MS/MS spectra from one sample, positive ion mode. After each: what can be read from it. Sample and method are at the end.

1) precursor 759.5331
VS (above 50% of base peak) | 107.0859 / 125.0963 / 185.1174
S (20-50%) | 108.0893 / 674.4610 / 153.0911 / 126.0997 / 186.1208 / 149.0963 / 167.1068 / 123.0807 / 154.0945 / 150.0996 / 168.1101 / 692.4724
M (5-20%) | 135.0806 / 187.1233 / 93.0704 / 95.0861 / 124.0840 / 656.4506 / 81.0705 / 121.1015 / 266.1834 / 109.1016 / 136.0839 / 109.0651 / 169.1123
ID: Fragments with one fitting formula: 149.0963 C10H13O+, 125.0963 C8H13O+, 107.0859 C8H11+. No formula scored well. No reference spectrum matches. tR 884 s.

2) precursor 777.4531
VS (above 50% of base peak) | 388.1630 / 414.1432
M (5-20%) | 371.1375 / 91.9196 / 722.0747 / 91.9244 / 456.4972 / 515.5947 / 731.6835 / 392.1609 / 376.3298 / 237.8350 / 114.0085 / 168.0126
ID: Ion formula probably C41H70KO11+. This ion alone may not settle the call. tR 886 s.

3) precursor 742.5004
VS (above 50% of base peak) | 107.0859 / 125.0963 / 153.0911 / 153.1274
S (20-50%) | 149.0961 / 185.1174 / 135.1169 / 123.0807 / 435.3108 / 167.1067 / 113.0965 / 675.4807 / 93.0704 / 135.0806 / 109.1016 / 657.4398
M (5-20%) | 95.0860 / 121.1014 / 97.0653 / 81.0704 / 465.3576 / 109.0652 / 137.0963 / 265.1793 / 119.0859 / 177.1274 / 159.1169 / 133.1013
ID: Fragments with one fitting formula: 153.1274 C10H17O+, 125.0963 C8H13O+, 107.0859 C8H11+. Candidate ion formulas, none certain: C42H68N3O8+ (96% of fragment height). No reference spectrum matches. tR 889 s.

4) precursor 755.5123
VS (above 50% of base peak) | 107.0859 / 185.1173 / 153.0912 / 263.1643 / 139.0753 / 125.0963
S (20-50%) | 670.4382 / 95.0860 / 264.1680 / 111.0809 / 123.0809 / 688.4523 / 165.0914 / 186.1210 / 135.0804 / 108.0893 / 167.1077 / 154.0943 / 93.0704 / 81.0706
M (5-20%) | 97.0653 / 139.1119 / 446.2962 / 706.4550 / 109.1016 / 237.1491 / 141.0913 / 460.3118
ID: Ion C41H72NO11+, likely [M+NH4]+ of C41H68O11; structure open. The selected precursor is its M+1 isotope peak. Estimated probability 0.90. tR 890 s.

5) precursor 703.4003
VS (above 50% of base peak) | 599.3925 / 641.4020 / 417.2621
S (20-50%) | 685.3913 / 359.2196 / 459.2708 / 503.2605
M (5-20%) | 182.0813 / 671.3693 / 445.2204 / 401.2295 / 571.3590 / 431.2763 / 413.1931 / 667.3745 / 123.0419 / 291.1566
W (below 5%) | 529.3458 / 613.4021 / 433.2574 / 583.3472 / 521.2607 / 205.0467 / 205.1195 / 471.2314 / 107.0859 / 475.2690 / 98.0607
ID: Mass differences fit H2O to 685.3913. No formula scored well. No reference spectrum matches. tR 891 s.

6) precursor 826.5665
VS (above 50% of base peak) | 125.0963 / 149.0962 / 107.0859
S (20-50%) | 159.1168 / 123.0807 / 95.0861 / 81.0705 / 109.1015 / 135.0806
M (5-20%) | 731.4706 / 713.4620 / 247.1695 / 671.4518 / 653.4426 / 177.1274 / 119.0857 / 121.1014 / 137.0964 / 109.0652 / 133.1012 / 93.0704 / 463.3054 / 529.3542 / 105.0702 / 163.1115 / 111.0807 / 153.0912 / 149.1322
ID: Tentatively COC1CC(CC2CCC(C)C(C(C)C(=O)O)O2)OC2(OC(C)(C3CCC(C)(C4OC(C5OC(COC(=O)C(C)C)(OC)C(C)CC5C)CC4C)O3)CC2C)C1C or a related isomer (C45H76O12, [M+NH4]+). Estimated probability 0.50. tR 891 s.
Candidates for C45H76O12 [M+NH4]+, with the chance of each: COC1CC(CC2CCC(C)C(C(C)C(=O)O)O2)OC2(OC(C)(C3CCC(C)(C4OC(C5OC(COC(=O)C(C)C)(OC)C(C)CC5C)CC4C)O3)CC2C)C1C: 0.18; COC(=O)C(C)C1OC(CC2CC(OC)C(C)C3(O2)OC(C)(C2CCC(C)(C4OC(C5OC(O)(COC(=O)C(C)C)C(C)CC5C)CC4C)O2)CC3C)CCC1C (in silico): 0.03; none of these: 0.79

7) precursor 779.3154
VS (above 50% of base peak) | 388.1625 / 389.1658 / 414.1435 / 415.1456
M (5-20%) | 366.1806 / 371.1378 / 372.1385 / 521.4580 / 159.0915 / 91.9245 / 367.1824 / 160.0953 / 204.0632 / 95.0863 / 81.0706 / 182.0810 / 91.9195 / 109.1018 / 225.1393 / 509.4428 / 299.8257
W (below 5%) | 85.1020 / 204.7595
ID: Fragments with one fitting formula: 159.0915 C10H11N2+, 109.1018 C8H13+. No formula scored well. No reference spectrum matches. tR 892 s.

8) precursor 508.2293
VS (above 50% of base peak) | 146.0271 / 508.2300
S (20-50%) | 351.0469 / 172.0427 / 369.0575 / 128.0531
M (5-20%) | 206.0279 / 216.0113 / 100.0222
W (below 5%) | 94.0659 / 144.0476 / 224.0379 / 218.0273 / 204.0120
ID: Candidate ion formulas, none certain: C25H38N3O4S2+ (81% of fragment height). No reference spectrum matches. tR 893 s.

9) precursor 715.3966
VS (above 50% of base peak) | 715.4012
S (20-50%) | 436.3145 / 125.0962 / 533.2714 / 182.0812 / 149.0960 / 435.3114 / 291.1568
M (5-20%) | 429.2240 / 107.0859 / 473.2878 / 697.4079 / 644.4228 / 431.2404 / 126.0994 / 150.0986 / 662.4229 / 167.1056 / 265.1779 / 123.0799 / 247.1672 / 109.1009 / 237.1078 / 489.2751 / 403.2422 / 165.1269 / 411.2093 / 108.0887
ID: Fragments with one fitting formula: 149.0960 C10H13O+, 125.0962 C8H13O+, 107.0859 C8H11+. No formula scored well. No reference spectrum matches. tR 894 s.

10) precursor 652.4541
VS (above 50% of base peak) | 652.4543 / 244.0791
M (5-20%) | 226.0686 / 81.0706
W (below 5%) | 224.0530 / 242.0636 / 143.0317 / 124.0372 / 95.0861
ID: Ion C38H63NNaO6+, likely [M+Na]+ of C38H63NO6; structure open. Estimated probability 0.87. tR 903 s.

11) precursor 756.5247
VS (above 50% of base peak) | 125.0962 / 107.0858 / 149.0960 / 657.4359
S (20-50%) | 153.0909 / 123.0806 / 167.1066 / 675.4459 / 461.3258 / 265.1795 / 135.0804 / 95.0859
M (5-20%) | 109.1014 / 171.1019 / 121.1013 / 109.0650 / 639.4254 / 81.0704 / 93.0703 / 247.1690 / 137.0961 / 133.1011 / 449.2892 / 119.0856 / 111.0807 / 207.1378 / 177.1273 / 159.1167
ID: Tentatively COCC1(O)OC(C2CC(C)C(C3(C)CCC(C4(C)CC(C)C5(OC(CC6CCC(C)C(C(C)C(=O)O)O6)CC(OC)C5C)O4)O3)O2)C(C)CC1C or a related isomer (C41H70O11, [M+NH4]+). Estimated probability 0.52. tR 907 s.

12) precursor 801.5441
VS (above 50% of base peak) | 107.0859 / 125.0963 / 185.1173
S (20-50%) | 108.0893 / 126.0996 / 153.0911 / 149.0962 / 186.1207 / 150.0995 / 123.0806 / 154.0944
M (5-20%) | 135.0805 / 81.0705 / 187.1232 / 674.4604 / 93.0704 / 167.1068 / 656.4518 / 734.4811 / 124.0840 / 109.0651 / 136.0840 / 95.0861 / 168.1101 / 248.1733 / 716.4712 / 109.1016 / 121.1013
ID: Ion formula probably C42H77N2O12+. This ion alone may not settle the call. Estimated probability 0.70. tR 908 s.

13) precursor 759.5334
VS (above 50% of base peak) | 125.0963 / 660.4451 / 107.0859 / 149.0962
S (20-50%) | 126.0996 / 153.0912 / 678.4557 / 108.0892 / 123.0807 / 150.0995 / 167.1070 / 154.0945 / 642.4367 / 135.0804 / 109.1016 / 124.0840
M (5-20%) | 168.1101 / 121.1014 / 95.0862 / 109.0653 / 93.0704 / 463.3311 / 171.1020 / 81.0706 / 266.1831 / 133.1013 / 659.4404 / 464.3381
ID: Fragments with one fitting formula: 149.0962 C10H13O+, 125.0963 C8H13O+, 107.0859 C8H11+. No formula scored well. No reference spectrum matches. tR 909 s.

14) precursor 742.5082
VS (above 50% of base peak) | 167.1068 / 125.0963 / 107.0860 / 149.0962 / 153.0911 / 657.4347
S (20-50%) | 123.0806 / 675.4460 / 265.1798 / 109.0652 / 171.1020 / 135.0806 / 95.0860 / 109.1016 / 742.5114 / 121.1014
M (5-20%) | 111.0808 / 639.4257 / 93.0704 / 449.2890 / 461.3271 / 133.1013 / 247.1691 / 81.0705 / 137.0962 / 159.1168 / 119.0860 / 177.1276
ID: [M+NH4]+ of C40H68O11; best candidate, uncertain: Nigericin, COC1CC(CC2CCC(C)C(C(C)C(=O)O)O2)OC2(OC(C)(C3CCC(C)(C4OC(C5OC(O)(CO)C(C)CC5C)CC4C)O3)CC2C)C1C. Estimated probability 0.53. tR 910 s.
Candidates for C40H68O11 [M+NH4]+, with the chance of each: Nigericin, COC1CC(CC2CCC(C)C(C(C)C(=O)O)O2)OC2(OC(C)(C3CCC(C)(C4OC(C5OC(O)(CO)C(C)CC5C)CC4C)O3)CC2C)C1C: 0.53; Abierixin, COC1CC(CC(O)CCC(C)C=C(C)C(=O)O)OC2(OC(C)(C3CCC(C)(C4OC(C5OC(O)(CO)C(C)CC5C)CC4C)O3)CC2C)C1C: 0.12; CC1CC(C)C(O)(CO)OC1C1CC(C)C(C2(C)CCC(C3(C)CC(C)C4(OC(CC5CCC(C)C(C(C)C(=O)O)O5)CC(CO)C4C)O3)O2)O1: 0.04; none of these: 0.31

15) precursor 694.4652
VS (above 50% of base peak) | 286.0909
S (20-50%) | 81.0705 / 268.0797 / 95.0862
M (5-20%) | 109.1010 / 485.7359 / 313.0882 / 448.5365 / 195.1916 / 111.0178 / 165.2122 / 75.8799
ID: Ion formula probably C40H65NNaO7+. Estimated probability 0.58. tR 912 s.

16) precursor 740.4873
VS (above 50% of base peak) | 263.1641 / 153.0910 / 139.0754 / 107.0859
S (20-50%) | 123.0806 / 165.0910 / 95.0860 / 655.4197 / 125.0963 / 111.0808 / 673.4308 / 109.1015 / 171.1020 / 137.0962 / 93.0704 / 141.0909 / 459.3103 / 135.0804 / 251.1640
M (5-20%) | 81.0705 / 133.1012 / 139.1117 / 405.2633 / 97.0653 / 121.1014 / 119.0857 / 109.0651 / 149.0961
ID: Fragments with one fitting formula: 123.0806 C8H11O+, 107.0859 C8H11+, 95.0860 C7H11+. Candidate ion formulas, none certain: C40H71NO9P+ (95% of fragment height); C47H66NO6+ (90% of fragment height). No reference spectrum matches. tR 912 s.

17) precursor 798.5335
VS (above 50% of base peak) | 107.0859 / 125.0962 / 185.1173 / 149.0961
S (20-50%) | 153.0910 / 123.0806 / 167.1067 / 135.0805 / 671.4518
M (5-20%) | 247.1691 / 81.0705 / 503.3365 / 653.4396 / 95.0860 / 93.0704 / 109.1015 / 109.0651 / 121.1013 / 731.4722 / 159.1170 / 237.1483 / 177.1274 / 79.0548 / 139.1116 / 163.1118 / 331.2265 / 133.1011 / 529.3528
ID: Tentatively COC(=O)C(C)C1OC(CC2CC(OC)C(C)C3(O2)OC(C)(C2CCC(C)(C4OC(C5OC(O)(COC(C)=O)C(C)CC5C)CC4C)O2)CC3C)CCC1C or a related isomer (C43H72O12, [M+NH4]+). Estimated probability 0.52. tR 913 s.
Candidates for C43H72O12 [M+NH4]+, with the chance of each: COC(=O)C(C)C1OC(CC2CC(OC)C(C)C3(O2)OC(C)(C2CCC(C)(C4OC(C5OC(O)(COC(C)=O)C(C)CC5C)CC4C)O2)CC3C)CCC1C: 0.27; COC1CC(CC2CCC(C)C(C(C)C(=O)O)O2)OC2(OC(C)(C3CCC(C)(C4OC(C5OC(COC(C)=O)(OC)C(C)CC5C)CC4C)O3)CC2C)C1C (in silico): 0.03; none of these: 0.70

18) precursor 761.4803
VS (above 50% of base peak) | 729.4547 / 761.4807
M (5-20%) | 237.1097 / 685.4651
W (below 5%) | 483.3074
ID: Mass differences fit CH4O to 729.4547. Tentatively COC1CC(CC2CCC(C)C(C(C)C(=O)O)O2)OC2(OC(C)(C3CCC(C)(C4OC(C5OC(CO)(OC)C(C)CC5C)CC4C)O3)CC2C)C1C or a related isomer (C41H70O11, [M+Na]+). Estimated probability 0.51. tR 914 s.
Candidates for C41H70O11 [M+Na]+, with the chance of each: COC1CC(CC2CCC(C)C(C(C)C(=O)O)O2)OC2(OC(C)(C3CCC(C)(C4OC(C5OC(CO)(OC)C(C)CC5C)CC4C)O3)CC2C)C1C: 0.09; COC1CC(CC2CCC(C)C(C(C)C(=O)O)O2)OC2(OC(C)(C3CCC(C)(C4OC(C5OC(OC)(OC)C(C)CC5C)CC4C)O3)CC2C)C1C (in silico): 0.04; none of these: 0.87

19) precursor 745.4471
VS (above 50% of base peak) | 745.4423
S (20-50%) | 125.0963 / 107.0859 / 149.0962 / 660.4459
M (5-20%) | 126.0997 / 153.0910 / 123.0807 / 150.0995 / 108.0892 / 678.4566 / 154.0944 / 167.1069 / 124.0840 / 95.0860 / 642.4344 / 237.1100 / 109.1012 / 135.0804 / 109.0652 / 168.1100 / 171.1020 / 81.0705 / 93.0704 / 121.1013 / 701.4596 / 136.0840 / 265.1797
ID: Mass differences fit CO2 to 701.4596. Fragments with one fitting formula: 149.0962 C10H13O+, 125.0963 C8H13O+, 107.0859 C8H11+. No formula scored well. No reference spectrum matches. tR 919 s.

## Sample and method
Sample origin: Streptomyces scabies
Mass spectrometer: Q Exactive
Sample metadata: medium: YMS; genotype: wild type; extract: methanol
Study: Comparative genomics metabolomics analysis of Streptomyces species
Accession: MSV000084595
